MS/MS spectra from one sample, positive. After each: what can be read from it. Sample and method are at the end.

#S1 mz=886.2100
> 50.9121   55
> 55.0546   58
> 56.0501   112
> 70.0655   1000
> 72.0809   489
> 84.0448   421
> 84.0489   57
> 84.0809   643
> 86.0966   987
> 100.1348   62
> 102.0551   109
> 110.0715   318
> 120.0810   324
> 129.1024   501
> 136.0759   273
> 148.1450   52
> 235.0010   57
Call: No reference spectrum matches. No confident formula. Small ions: 148.1450 C6H18N3O+, 136.0759 C8H10NO+, 129.1024 C6H13N2O+, 120.0810 C8H10N+, 110.0715 C5H8N3+, 102.0551 C4H8NO2+, 86.0966 C5H12N+, 84.0809 C5H10N+, 84.0448 C4H6NO+, 72.0809 C4H10N+, 70.0655 C4H8N+, 56.0501 C3H6N+, 55.0546 C4H7+. It comes off at 256 s.

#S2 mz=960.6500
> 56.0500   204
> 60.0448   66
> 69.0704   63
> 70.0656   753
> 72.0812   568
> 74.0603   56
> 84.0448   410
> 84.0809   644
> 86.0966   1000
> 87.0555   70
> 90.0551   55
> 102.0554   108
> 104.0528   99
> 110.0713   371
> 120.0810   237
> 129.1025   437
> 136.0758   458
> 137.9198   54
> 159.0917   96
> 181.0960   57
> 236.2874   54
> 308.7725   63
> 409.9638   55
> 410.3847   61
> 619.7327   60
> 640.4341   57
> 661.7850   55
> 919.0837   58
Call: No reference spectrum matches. No confident formula. Small ions: 159.0917 C10H11N2+, 136.0758 C8H10NO+, 129.1025 C6H13N2O+, 120.0810 C8H10N+, 110.0713 C5H8N3+, 102.0554 C4H8NO2+, 90.0551 C3H8NO2+, 87.0555 C3H7N2O+, 86.0966 C5H12N+, 84.0809 C5H10N+, 84.0448 C4H6NO+, 74.0603 C3H8NO+, 72.0812 C4H10N+, 70.0656 C4H8N+, 69.0704 C5H9+, 60.0448 C2H6NO+, 56.0500 C3H6N+. It comes off at 271 s.

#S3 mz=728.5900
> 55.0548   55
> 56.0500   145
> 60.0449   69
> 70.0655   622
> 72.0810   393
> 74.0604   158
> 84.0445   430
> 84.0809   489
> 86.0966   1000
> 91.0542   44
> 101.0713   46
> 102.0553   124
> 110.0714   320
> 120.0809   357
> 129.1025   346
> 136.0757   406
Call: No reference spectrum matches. Formula candidates: C39H78N5O7+ 0.08. Small ions: 136.0757 C8H10NO+, 129.1025 C6H13N2O+, 120.0809 C8H10N+, 110.0714 C5H8N3+, 102.0553 C4H8NO2+, 86.0966 C5H12N+, 84.0809 C5H10N+, 84.0445 C4H6NO+, 74.0604 C3H8NO+, 72.0810 C4H10N+, 70.0655 C4H8N+, 60.0449 C2H6NO+, 56.0500 C3H6N+, 55.0548 C4H7+. It comes off at 272 s.

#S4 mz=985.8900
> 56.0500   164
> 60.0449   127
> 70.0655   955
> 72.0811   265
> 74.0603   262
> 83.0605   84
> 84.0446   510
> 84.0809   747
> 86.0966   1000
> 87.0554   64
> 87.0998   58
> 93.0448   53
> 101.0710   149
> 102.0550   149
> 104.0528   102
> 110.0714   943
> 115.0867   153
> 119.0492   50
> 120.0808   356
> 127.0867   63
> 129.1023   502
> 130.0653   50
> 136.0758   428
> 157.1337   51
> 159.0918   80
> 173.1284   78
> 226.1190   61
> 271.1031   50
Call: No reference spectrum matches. No confident formula. Small ions: 173.1284 C8H17N2O2+, 159.0918 C10H11N2+, 157.1337 C8H17N2O+, 136.0758 C8H10NO+, 130.0653 C9H8N+, 129.1023 C6H13N2O+, 127.0867 C6H11N2O+, 120.0808 C8H10N+, 115.0867 C5H11N2O+, 110.0714 C5H8N3+, 102.0550 C4H8NO2+, 101.0710 C4H9N2O+, 93.0448 C5H5N2+, 87.0554 C3H7N2O+, 86.0966 C5H12N+, 84.0809 C5H10N+, 84.0446 C4H6NO+, 83.0605 C4H7N2+, 74.0603 C3H8NO+, 72.0811 C4H10N+, 70.0655 C4H8N+, 60.0449 C2H6NO+, 56.0500 C3H6N+. It comes off at 274 s.

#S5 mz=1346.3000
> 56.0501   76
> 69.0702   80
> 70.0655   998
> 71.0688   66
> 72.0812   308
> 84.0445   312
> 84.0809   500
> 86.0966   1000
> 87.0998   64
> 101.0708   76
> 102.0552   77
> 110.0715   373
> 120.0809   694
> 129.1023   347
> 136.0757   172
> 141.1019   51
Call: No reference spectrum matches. No confident formula. Small ions: 141.1019 C7H13N2O+, 136.0757 C8H10NO+, 129.1023 C6H13N2O+, 120.0809 C8H10N+, 110.0715 C5H8N3+, 102.0552 C4H8NO2+, 101.0708 C4H9N2O+, 86.0966 C5H12N+, 84.0809 C5H10N+, 84.0445 C4H6NO+, 72.0812 C4H10N+, 70.0655 C4H8N+, 69.0702 C5H9+, 56.0501 C3H6N+. It comes off at 274 s.

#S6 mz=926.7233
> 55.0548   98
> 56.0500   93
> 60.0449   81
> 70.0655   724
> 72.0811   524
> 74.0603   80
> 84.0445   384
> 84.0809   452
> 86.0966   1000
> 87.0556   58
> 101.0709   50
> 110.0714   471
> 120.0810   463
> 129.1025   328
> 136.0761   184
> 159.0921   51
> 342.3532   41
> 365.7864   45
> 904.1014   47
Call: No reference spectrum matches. No confident formula. Small ions: 159.0921 C10H11N2+, 136.0761 C8H10NO+, 129.1025 C6H13N2O+, 120.0810 C8H10N+, 110.0714 C5H8N3+, 101.0709 C4H9N2O+, 87.0556 C3H7N2O+, 86.0966 C5H12N+, 84.0809 C5H10N+, 84.0445 C4H6NO+, 74.0603 C3H8NO+, 72.0811 C4H10N+, 70.0655 C4H8N+, 60.0449 C2H6NO+, 56.0500 C3H6N+, 55.0548 C4H7+. It comes off at 278 s.

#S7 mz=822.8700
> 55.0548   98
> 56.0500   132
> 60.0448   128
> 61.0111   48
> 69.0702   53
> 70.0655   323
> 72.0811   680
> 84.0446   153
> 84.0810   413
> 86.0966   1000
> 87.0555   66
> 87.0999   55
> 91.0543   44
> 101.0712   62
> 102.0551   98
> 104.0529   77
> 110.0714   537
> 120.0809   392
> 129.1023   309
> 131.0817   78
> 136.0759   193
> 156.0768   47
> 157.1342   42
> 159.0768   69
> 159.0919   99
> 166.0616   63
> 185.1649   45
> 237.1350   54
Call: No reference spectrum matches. No confident formula. Small ions: 159.0919 C10H11N2+, 159.0768 C6H11N2O3+, 136.0759 C8H10NO+, 131.0817 C5H11N2O2+, 129.1023 C6H13N2O+, 120.0809 C8H10N+, 110.0714 C5H8N3+, 102.0551 C4H8NO2+, 101.0712 C4H9N2O+, 87.0555 C3H7N2O+, 86.0966 C5H12N+, 84.0810 C5H10N+, 84.0446 C4H6NO+, 72.0811 C4H10N+, 70.0655 C4H8N+, 69.0702 C5H9+, 60.0448 C2H6NO+, 56.0500 C3H6N+, 55.0548 C4H7+. It comes off at 280 s.

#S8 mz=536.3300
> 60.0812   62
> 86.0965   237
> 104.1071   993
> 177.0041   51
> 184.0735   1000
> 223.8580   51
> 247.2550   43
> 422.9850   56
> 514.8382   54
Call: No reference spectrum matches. No confident formula. Small ions: 104.1071 C5H14NO+, 86.0965 C5H12N+, 60.0812 C3H10N+. It comes off at 318 s.

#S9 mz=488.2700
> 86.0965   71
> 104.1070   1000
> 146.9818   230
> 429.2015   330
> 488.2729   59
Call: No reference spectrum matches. No confident formula. Small ions: 104.1070 C5H14NO+, 86.0965 C5H12N+. It comes off at 318 s.

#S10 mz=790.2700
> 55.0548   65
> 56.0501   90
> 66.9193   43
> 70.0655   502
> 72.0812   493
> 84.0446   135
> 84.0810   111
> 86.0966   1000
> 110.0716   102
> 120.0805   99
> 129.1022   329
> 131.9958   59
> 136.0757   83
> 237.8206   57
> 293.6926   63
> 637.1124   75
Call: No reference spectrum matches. No confident formula. Small ions: 136.0757 C8H10NO+, 129.1022 C6H13N2O+, 120.0805 C8H10N+, 110.0716 C5H8N3+, 86.0966 C5H12N+, 84.0810 C5H10N+, 84.0446 C4H6NO+, 72.0812 C4H10N+, 70.0655 C4H8N+, 55.0548 C4H7+. It comes off at 332 s.

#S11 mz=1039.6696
> 86.0967   111 C5H12N+
> 104.1072   123 C5H14NO+
> 184.0735   1000 C5H15NO4P+
Call: Ion formula probably C52H101N2O14P2+. It comes off at 357 s.

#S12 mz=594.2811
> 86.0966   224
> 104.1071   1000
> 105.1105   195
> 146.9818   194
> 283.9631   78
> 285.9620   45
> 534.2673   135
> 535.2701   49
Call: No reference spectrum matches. No confident formula. Small ions: 104.1071 C5H14NO+, 86.0966 C5H12N+. It comes off at 370 s.

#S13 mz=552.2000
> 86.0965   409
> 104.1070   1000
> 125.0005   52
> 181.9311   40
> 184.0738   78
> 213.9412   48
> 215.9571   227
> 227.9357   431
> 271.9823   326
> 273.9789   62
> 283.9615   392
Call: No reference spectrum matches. No confident formula. Small ions: 104.1070 C5H14NO+, 86.0965 C5H12N+. It comes off at 372 s.

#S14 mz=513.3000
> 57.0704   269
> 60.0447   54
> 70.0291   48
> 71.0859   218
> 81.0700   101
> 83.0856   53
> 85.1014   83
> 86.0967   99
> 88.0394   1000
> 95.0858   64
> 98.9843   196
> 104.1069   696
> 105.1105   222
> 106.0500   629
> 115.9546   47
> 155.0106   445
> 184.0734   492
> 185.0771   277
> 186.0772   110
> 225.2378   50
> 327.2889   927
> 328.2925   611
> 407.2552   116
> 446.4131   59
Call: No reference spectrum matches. No confident formula. Small ions: 106.0500 C3H8NO3+, 104.1069 C5H14NO+, 95.0858 C7H11+, 88.0394 C3H6NO2+, 86.0967 C5H12N+, 85.1014 C6H13+, 83.0856 C6H11+, 81.0700 C6H9+, 71.0859 C5H11+, 60.0447 C2H6NO+, 57.0704 C4H9+. It comes off at 392 s.

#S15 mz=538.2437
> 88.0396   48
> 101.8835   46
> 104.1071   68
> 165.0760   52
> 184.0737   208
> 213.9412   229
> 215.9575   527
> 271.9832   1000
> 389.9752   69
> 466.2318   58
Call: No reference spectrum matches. Formula candidates: C25H41NNaO8S+ 0.08. Small ions: 165.0760 C6H13O5+, 104.1071 C5H14NO+. It comes off at 408 s.

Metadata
Species: Mus musculus
Mass spectrometer: Q Exactive
Study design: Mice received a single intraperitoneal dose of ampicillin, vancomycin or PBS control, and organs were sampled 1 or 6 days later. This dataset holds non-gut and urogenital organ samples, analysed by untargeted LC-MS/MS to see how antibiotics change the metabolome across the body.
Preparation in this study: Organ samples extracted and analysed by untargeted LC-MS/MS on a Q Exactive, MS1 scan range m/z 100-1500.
Sample: sex: female
Project: ABX 3D Mouse Plates 22-28
Keywords: 3DMouse
